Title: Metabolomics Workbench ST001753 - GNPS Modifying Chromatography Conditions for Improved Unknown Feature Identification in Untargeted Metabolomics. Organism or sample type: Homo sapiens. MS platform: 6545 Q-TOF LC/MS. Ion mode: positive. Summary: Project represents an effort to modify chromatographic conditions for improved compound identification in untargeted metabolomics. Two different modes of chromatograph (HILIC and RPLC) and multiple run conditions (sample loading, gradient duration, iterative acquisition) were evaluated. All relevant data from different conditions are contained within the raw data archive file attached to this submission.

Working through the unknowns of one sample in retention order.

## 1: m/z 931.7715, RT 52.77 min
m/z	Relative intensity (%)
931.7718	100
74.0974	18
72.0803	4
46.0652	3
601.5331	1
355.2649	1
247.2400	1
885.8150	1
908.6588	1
Fragments with one fitting formula: 72.0803 C4H10N+, 46.0652 C2H8N+.

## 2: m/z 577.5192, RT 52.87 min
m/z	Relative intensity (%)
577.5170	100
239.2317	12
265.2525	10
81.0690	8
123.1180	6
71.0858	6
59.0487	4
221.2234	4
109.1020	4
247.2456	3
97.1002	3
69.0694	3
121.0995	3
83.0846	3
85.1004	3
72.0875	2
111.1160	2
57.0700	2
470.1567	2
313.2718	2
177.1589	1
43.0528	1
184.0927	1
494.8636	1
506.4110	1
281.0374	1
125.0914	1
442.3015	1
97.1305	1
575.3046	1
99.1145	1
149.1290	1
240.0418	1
Main product ions: 265.2525 C18H33O+, 81.0690 C6H9+, 71.0858 C5H11+, 59.0487 C3H7O+. The ion is C37H69O4+. Class: Glycerolipids. Confidence 0.96.

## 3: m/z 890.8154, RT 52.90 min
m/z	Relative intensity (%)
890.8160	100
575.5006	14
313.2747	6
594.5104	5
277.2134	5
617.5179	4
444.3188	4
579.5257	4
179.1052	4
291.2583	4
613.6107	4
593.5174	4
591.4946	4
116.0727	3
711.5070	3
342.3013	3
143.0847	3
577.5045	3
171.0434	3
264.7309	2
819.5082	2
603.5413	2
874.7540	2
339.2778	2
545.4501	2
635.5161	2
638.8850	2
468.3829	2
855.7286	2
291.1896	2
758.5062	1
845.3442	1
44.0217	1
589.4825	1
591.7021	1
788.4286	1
Fragment formulas: 594.5104 C36H68NO5+, 575.5006 C37H67O4+, 313.2747 C19H37O3+, 179.1052 C11H15O2+. Tentative composition C56H108NO6+.

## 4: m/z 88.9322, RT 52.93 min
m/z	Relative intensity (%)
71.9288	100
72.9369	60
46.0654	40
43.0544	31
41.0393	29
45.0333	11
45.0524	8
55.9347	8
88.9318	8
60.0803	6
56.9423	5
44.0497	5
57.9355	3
Probably not a sample metabolite as such: iron adduct ion, FeHO2+. Confidence 0.97.

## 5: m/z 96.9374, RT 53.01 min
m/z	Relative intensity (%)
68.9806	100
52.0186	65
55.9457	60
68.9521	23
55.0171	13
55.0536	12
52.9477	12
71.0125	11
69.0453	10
Reads as inorganic or metal-containing ion. Confidence 0.80.

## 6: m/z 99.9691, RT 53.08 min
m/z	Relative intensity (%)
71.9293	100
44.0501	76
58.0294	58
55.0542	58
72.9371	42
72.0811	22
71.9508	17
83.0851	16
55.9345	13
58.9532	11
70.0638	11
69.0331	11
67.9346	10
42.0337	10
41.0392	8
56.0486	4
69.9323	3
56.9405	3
No annotation.

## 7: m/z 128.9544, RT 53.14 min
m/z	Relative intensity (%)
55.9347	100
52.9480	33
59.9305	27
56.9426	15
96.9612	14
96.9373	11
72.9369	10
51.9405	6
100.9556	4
Reads as inorganic or metal-containing ion. Confidence 0.80.

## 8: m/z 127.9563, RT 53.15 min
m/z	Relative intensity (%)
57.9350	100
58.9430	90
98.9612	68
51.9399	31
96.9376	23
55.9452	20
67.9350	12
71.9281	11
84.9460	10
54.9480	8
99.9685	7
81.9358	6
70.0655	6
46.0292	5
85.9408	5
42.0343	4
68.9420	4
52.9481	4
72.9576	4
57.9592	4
Reads as inorganic or metal-containing ion. Confidence 0.80.

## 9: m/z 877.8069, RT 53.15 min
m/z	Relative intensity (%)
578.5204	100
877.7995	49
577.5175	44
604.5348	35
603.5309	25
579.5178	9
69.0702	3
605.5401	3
The ion is C55H106NO6+. What was isolated is the M+1 isotope of that ion.

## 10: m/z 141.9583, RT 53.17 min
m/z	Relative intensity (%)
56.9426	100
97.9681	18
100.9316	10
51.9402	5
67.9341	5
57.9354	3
Reads as inorganic or metal-containing ion. Confidence 0.80.

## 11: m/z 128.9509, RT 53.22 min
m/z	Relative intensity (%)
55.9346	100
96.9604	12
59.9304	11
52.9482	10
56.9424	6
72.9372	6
Reads as inorganic or metal-containing ion. Confidence 0.80.

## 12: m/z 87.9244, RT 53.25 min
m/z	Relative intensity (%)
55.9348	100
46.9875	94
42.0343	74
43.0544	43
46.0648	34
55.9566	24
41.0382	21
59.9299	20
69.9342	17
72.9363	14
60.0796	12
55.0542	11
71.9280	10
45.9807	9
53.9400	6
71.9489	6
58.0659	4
Reads as inorganic or metal-containing ion. Confidence 0.80.

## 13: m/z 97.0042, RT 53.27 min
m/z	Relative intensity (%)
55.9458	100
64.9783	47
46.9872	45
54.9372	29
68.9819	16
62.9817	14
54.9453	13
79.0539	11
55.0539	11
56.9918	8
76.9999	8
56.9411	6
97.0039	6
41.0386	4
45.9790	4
Reads as inorganic or metal-containing ion. Confidence 0.80.

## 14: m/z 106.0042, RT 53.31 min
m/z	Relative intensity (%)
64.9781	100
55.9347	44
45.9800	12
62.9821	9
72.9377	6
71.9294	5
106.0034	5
Reads as inorganic or metal-containing ion. Confidence 0.80.

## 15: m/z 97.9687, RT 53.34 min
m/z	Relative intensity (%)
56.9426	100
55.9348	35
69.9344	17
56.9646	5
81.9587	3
Reads as inorganic or metal-containing ion. Confidence 0.80.

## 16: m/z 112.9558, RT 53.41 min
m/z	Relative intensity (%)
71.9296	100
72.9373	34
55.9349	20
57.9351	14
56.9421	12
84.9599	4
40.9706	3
Reads as inorganic or metal-containing ion. Confidence 0.80.
